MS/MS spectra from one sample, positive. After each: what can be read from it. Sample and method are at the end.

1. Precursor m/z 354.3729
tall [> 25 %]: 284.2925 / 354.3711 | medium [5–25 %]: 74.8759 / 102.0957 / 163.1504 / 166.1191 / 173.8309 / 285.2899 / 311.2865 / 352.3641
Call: Ion formula probably C23H48NO+. RT 13.9 min.

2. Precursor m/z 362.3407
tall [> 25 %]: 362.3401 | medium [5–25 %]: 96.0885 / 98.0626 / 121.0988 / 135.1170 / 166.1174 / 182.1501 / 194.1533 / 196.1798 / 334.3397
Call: Ion formula probably C24H44NO+. This scan alone may not settle the call. RT 13.3 min.

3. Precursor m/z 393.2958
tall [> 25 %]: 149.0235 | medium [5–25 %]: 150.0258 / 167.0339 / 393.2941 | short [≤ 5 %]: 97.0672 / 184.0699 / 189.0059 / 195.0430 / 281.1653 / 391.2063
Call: Ion formula probably C22H42NaO4+. This scan alone may not settle the call. RT 13.4 min.

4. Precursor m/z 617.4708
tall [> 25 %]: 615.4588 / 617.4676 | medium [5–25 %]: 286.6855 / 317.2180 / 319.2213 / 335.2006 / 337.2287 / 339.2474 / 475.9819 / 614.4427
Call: Unassigned. RT 13.4 min.

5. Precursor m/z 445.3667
tall [> 25 %]: 165.0909 [C10H13O2+] | medium [5–25 %]: 137.0959 [C9H13O+] / 149.0965 [C10H13O+] / 163.1105 / 164.0835 [C10H12O2+•] / 166.0943 / 177.0900 [C11H13O2+] / 191.1044 / 205.1215 [C13H17O2+] / 428.3665 [C29H48O2+•]
Call: Ion C29H49O3+, likely [M+H]+ of C29H48O3; structure open. Likely class: Prenol lipids. Estimated probability 0.84. RT 13.2 min.
Ranked candidates for C29H48O3 [M+H]+: Cc1c(C)c2c(c(C)c1O)CC(=O)C(C)(CCCC(C)CCCC(C)CCCC(C)C)O2 0.17 | Cc1c(C)c2c(c(C)c1O)CCC(C)(CCCC(C)CCCC(C)CCCC1(C)CO1)O2 (in silico) 0.06 | not listed 0.77

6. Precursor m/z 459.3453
tall [> 25 %]: 165.0905 [C10H13O2+] | medium [5–25 %]: 137.0955 [C9H13O+] / 149.0956 [C10H13O+] / 164.0835 / 166.0952 / 177.0900 [C11H13O2+] / 191.1060 [C12H15O2+] / 203.1078 [C13H15O2+] / 205.1206 / 413.3392 [C28H45O2+ loss of CH2O2]
Call: Ion C29H47O4+, likely [M+H]+ of C29H46O4; structure open. Likely class: Prenol lipids. Estimated probability 0.70. RT 12.7 min.
Ranked candidates for C29H46O4 [M+H]+: CC(=CCCC(C)CCCC(C)CCCC1(C)CCc2c(C)c(O)c(C)c(C)c2O1)C(=O)O (in silico) 0.14 | Cc1c(C)c2c(c(C=O)c1O)CCC(C)(C(=O)CCC(C)CCCC(C)CCCC(C)C)O2 0.10 | not listed 0.76

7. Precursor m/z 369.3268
tall [> 25 %]: 187.1225 [C12H15N2+ loss of C13H26] / 188.1264 / 369.3247 [C25H41N2+ precursor] | medium [5–25 %]: 186.1191 / 200.1316 [C13H16N2+•] / 213.1381 [C14H17N2+ loss of C11H24] / 324.3154 / 327.2325 / 349.3204 / 354.3050 [C24H38N2+•]
Call: Ion formula probably C25H41N2+. Estimated probability 0.57. RT 14.6 min.

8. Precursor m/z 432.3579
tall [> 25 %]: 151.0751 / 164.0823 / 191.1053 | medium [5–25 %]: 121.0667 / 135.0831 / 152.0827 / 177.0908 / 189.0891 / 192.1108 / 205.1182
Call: Tentative formulas, best first: C26H46N3O2+ 0.27. RT 13.5 min.

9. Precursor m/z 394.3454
tall [> 25 %]: 394.3455 [C28H44N+ precursor] | medium [5–25 %]: 134.0962 [C9H12N+] | short [≤ 5 %]: 118.0634 / 133.0884 / 135.1005 / 281.2087 / 322.2505 / 323.2579 / 324.2636 / 336.2590
Call: [M+H]+ of C28H43N; best candidate, uncertain: DODPA, CC(C)(C)CC(C)(C)c1ccc(Nc2ccc(C(C)(C)CC(C)(C)C)cc2)cc1. This scan alone may not settle the call. Estimated probability 0.59. RT 14.1 min.
Ranked candidates for C28H43N [M+H]+: DODPA, CC(C)(C)CC(C)(C)c1ccc(Nc2ccc(C(C)(C)CC(C)(C)C)cc2)cc1 0.59 | CCC(C)CC(C)(C)c1ccc(Nc2ccc(C(C)(C)CC(C)(C)C)cc2)cc1 0.04 | not listed 0.37

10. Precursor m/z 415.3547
tall [> 25 %]: 151.0754 [C9H11O2+] | medium [5–25 %]: 123.0805 [C8H11O+] / 152.0766 / 161.1318 [C12H17+] / 177.0890 / 191.1061 [C12H15O2+] / 203.0234 / 205.1171 / 273.2204 [C19H29O+ loss of C9H18O] / 274.2173
Call: Ion formula probably C28H47O2+. This scan alone may not settle the call. Estimated probability 0.61. RT 12.9 min.
Ranked candidates for C28H46O2 [M+H]+: CC(C)=CCCC(C)CCCC(C)CCCC1(C)CCc2cc(O)c(C)c(C)c2O1 0.15 | CC(C)=CCCC(C)CCCC(C)CCCC1(C)CCc2c(C)c(O)cc(C)c2O1 0.07 | not listed 0.78

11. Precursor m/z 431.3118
tall [> 25 %]: 151.0746 [C9H11O2+] / 191.1056 [C12H15O2+] / 414.3454 / 431.3130 [C27H43O4+ precursor] | medium [5–25 %]: 109.1009 [C8H13+] / 150.0660 / 152.0800 / 166.0979 / 189.0918 [C12H13O2+] / 415.3492
Call: Ion formula probably C27H43O4+. This spectrum alone may not be enough to confirm it. Estimated probability 0.55. RT 12.8 min.
Ranked candidates for C27H42O4 [M+H]+: 3beta-hydroxycholest-5-en-7-one-26-oate, CC(CCCC(C)C1CCC2C3C(=O)C=C4CC(O)CCC4(C)C3CCC12C)C(=O)O 0.12 | not listed 0.88

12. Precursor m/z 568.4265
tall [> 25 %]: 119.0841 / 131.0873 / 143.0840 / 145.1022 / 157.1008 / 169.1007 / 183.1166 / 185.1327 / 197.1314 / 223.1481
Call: By mass alone: 145.1022 C11H13+. RT 13.4 min.

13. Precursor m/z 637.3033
tall [> 25 %]: 337.0229 / 393.0842 [C15H23O8P2+] / 525.1788 [C25H35O8P2+ loss of C8H16] / 581.2410 [C29H43O8P2+ loss of C4H8] / 582.2448 / 637.3010 [C33H51O8P2+ precursor] | medium [5–25 %]: 147.1161 [C11H15+] / 394.0891 / 469.1148 / 526.1828
Call: Ion formula probably C33H51O8P2+. Estimated probability 0.58. RT 12.3 min.
Ranked candidates for C33H50O8P2 [M+H]+: CC(C)(C)c1ccc(OP2(=O)OCC3(CO2)COP(=O)(Oc2ccc(C(C)(C)C)cc2C(C)(C)C)OC3)c(C(C)(C)C)c1 0.47 | not listed 0.53

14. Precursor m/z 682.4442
tall [> 25 %]: 109.1019 [C8H13+] / 138.0552 [C7H8NO2+] / 187.1487 [C14H19+] / 189.1606 / 203.1781 / 215.1789 [C16H23+] / 405.3522 [C30H45+] / 423.3591 / 527.3878 [C37H51O2+ loss of C7H9NO3] / 538.5108
Call: Tentatively 7-Epizucchini factor A, CC1(COC(=O)c2ccccc2)CCC2(C)CCC3(C)C4=C(CCC3(C)C2C1)C1(C)CCC(OC(=O)c2ccc(N)cc2)C(C)(C)C1CC4O or a related isomer (C44H59NO5, [M+H]+). Estimated probability 0.51. RT 13.3 min.
Ranked candidates for C44H59NO5 [M+H]+: 7-Epizucchini factor A, CC1(COC(=O)c2ccccc2)CCC2(C)CCC3(C)C4=C(CCC3(C)C2C1)C1(C)CCC(OC(=O)c2ccc(N)cc2)C(C)(C)C1CC4O 0.42 | not listed 0.58

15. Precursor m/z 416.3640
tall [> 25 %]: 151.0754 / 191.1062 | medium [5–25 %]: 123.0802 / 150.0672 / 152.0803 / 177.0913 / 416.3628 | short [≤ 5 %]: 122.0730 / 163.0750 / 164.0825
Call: Tentative formulas, best first: C26H46N3O+ 0.10. RT 14.6 min.

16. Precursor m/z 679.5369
tall [> 25 %]: 538.5182 [C34H68NO3+ loss of C2H8NO4P] / 539.5222 | medium [5–25 %]: 91.0533 [C7H7+] / 299.1377 / 312.2895 [C19H38NO2+] / 351.2493 / 520.5027 / 536.5056 [C34H66NO3+ loss of C2H10NO4P] / 537.4928 / 540.5289
Call: A weak lead: PE-Cer 34:0;O3, C36H75N2O7P, [M+H]+. Estimated probability 0.58. RT 13.2 min.

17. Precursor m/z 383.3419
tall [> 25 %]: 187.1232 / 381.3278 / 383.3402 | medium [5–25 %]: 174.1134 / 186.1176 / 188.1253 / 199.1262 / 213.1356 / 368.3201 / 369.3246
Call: Ion formula probably C26H43N2+. This scan alone may not settle the call. RT 15.0 min.

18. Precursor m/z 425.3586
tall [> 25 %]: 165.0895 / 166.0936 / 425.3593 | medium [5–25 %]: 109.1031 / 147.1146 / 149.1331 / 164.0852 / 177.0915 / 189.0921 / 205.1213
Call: By mass alone: 149.1331 C11H17+. RT 13.8 min.

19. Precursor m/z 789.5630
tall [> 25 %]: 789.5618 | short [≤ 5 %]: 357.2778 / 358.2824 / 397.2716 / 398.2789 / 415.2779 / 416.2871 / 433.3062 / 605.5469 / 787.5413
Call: Ion formula probably C48H78NaO7+. This scan alone may not settle the call. RT 13.3 min.

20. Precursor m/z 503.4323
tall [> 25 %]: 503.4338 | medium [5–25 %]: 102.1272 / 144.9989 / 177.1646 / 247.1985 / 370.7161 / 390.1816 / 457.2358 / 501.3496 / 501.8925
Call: By mass alone: 102.1272 C6H16N+. RT 14.0 min.

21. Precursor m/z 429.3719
tall [> 25 %]: 165.0903 [C10H13O2+] | medium [5–25 %]: 149.0962 [C10H13O+] / 163.1112 [C11H15O+] / 164.0818 / 166.0944 / 177.0901 [C11H13O2+] / 191.1055 / 205.1208 / 219.1370 [C14H19O2+] / 429.3717 [C29H49O2+ precursor]
Call: Ion C29H49O2+, likely [M+H]+ of C29H48O2; structure open. Likely class: Prenol lipids. Estimated probability 0.73. RT 14.9 min.
Ranked candidates for C29H48O2 [M+H]+: C=C(C)CCCC(C)CCCC(C)CCCC1(C)CCc2c(C)c(O)c(C)c(C)c2O1 0.30 | C=C(C)C(CCC(C)CCCC(C)C)CCC1(C)CCc2c(C)c(O)c(C)c(C)c2O1 0.03 | not listed 0.67

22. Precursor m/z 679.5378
tall [> 25 %]: 520.5126 [C34H66NO2+ loss of C2H10NO5P] / 538.5169 [C34H68NO3+ loss of C2H8NO4P] / 539.5252 | medium [5–25 %]: 138.0534 / 326.3085 / 351.2469 / 521.5258 / 536.4988 / 538.6329 / 540.5219
Call: A weak lead: PE-Cer 34:0;O3, C36H75N2O7P, [M+H]+. This scan alone may not settle the call. Estimated probability 0.58. RT 13.4 min.

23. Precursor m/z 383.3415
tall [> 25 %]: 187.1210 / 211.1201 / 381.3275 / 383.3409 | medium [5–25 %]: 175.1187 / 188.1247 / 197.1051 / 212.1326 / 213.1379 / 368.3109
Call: Ion formula probably C26H43N2+. This scan alone may not settle the call. RT 15.0 min.

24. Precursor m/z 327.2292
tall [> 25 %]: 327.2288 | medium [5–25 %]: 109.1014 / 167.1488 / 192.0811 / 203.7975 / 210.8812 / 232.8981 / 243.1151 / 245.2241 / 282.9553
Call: Ion formula probably C20H32NaO2+. This scan alone may not settle the call. RT 12.5 min.

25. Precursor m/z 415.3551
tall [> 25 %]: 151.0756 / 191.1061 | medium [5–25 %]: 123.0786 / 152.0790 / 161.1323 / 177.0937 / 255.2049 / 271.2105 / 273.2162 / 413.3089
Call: By mass alone: 161.1323 C12H17+. Tentative formulas, best first: C28H47O2+ 0.33. RT 12.9 min.

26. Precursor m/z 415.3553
tall [> 25 %]: 151.0745 [C9H11O2+] / 177.0898 / 191.1066 [C12H15O2+] | medium [5–25 %]: 123.0795 [C8H11O+] / 152.0814 / 155.0798 / 161.0977 / 178.0922 / 205.1212 [C13H17O2+] / 395.3395
Call: Ion formula probably C28H47O2+. Likely class: Prenol lipids. Estimated probability 0.56. RT 14.0 min.
Ranked candidates for C28H46O2 [M+H]+: CC(C)=CCCC(C)CCCC(C)CCCC1(C)CCc2cc(O)c(C)c(C)c2O1 0.15 | CC(=CCCC1(C)CCc2cc(O)c(C)c(C)c2O1)CCCC(C)CCCC(C)C 0.06 | CC(C)=CCCC(C)CCCC(C)CCCC1(C)CCc2c(C)c(O)cc(C)c2O1 0.05 | CC(=CCCC(C)CCCC1(C)CCc2c(C)c(O)cc(C)c2O1)CCCC(C)C 0.05 | CC(C)=CCCC(C)CCCC(C)CCC1(C)CCc2c(C)c(O)c(C)c(C)c2O1 0.04 | not listed 0.65

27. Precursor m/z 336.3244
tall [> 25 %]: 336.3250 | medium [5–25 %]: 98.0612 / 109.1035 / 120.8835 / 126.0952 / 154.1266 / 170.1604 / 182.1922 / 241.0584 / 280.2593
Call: Composition C22H42NO+; not identified further. This scan alone may not settle the call. RT 13.2 min.

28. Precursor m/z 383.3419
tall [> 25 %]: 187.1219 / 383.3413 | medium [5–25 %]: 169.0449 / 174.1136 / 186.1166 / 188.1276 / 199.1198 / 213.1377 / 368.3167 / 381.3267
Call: Ion formula probably C26H43N2+. RT 15.0 min.

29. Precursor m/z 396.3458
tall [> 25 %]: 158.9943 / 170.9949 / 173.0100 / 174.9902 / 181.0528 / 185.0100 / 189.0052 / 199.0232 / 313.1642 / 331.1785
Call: Ion formula probably C24H46NO3+. Much of the strong signal is not assigned to this ion. RT 12.5 min.

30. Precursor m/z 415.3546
tall [> 25 %]: 151.0753 [C9H11O2+] | medium [5–25 %]: 123.0808 [C8H11O+] / 152.0795 / 177.0905 [C11H13O2+] / 191.1057 [C12H15O2+] / 205.1213 [C13H17O2+] / 255.2071 / 273.2198 [C19H29O+ loss of C9H18O] | short [≤ 5 %]: 135.0820 / 192.1066
Call: Ion formula probably C28H47O2+. Likely class: Prenol lipids. Estimated probability 0.87. RT 12.8 min.
Ranked candidates for C28H46O2 [M+H]+: CC(C)=CCCC(C)CCCC(C)CCCC1(C)CCc2cc(O)c(C)c(C)c2O1 0.28 | CC(C)=CCCC(C)CCCC(C)CCCC1(C)CCc2c(C)c(O)cc(C)c2O1 0.13 | not listed 0.59

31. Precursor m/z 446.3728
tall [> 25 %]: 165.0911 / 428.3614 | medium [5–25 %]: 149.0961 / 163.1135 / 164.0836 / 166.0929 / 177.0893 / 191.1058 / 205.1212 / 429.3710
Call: Ion formula probably C29H49O3+. The selected precursor is its M+1 isotope peak. Estimated probability 0.66. RT 13.1 min.

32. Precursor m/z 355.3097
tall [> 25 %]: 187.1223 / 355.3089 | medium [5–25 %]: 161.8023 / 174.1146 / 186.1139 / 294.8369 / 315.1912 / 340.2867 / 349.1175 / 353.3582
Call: Ion formula probably C24H39N2+. RT 14.4 min.

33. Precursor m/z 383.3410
tall [> 25 %]: 187.1225 [C12H15N2+ loss of C14H28] / 383.3413 [C26H43N2+ precursor] | medium [5–25 %]: 188.1258 / 199.1229 [C13H15N2+ loss of C13H28] / 213.1375 [C14H17N2+ loss of C12H26] / 368.3159 | short [≤ 5 %]: 174.1134 / 186.1136 / 200.1316 / 369.3215
Call: Ion formula probably C26H43N2+. Estimated probability 0.82. RT 15.1 min.

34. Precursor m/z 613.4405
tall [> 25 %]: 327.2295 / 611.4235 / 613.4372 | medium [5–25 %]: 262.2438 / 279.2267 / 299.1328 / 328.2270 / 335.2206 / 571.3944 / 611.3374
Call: Neutral losses: C3H6 to 571.3944. RT 12.7 min.

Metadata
Sample origin: Homo sapiens
Instrument: maXis
Study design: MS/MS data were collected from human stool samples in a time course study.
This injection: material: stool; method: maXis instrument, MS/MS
Study: Human Stool Study from Human Stool
